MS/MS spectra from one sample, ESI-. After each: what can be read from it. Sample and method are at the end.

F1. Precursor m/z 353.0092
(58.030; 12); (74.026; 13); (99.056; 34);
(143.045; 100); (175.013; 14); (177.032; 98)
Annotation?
Small ions: 143.045 C5H7N2O3-, 99.056 C4H7N2O-, 74.026 C2H4NO2-, 58.030 C2H4NO-. Retention 6.9 min.

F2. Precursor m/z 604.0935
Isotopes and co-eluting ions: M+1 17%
(158.922; 6); (256.955; 6); (282.034; 12);
(362.002; 12); (375.038; 6); (381.817; 6);
(382.998; 23); (384.973; 6) <C10H11O12P2->; (402.977; 6);
(478.048; 6); (574.276; 6); (586.241; 6);
(595.138; 12); (604.094; 100) <precursor>
Best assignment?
[M-H]- of C18H29N3O16P2; a weak lead is CC(=O)NC1C(OP(=O)(O)OP(=O)(O)OCC2OC(n3cc(C)c(=O)[nH]c3=O)CC2O)OC(CO)C(O)C1O or something close to it. Confidence 0.51. Retention 6.9 min.
Chance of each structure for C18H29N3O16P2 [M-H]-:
- CC(=O)NC1C(O)C(CO)OC(OP(=O)(O)OP(=O)(O)OCC2OC(n3cc(C)c(=O)[nH]c3=O)CC2O)C1O 11%
- CC(=O)NC1C(OP(=O)(O)OP(=O)(O)OCC2OC(n3cc(C)c(=O)[nH]c3=O)CC2O)OC(CO)C(O)C1O 7%
- CC(=O)NCC1OC(OP(=O)(O)OP(=O)(O)OCC2OC(n3cc(C)c(=O)[nH]c3=O)CC2O)C(O)C(O)C1O 6%
- CC(=O)NC1C(OP(=O)(OCC2OC(n3cc(C)c(=O)[nH]c3=O)CC2O)OP(=O)(O)O)OC(CO)C(O)C1O 6%
- CC(=O)NC1C(CO)OC(OP(=O)(O)OP(=O)(O)OCC2OC(n3cc(C)c(=O)[nH]c3=O)CC2O)C(O)C1O 5%
- something else 65%

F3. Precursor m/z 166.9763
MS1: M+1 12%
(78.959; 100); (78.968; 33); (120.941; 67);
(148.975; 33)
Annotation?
Reads as inorganic or metal-containing ion. Confidence 0.65. Retention 6.9 min.

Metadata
Organism or sample type: Homo sapiens
Acquired on: ABI Sciex 6600 TripleTOF
Study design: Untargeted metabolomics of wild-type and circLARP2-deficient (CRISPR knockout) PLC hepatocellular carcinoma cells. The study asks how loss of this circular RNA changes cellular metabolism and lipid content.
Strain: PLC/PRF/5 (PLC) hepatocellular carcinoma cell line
Material: Cultured cells
Genotype: wild type
Run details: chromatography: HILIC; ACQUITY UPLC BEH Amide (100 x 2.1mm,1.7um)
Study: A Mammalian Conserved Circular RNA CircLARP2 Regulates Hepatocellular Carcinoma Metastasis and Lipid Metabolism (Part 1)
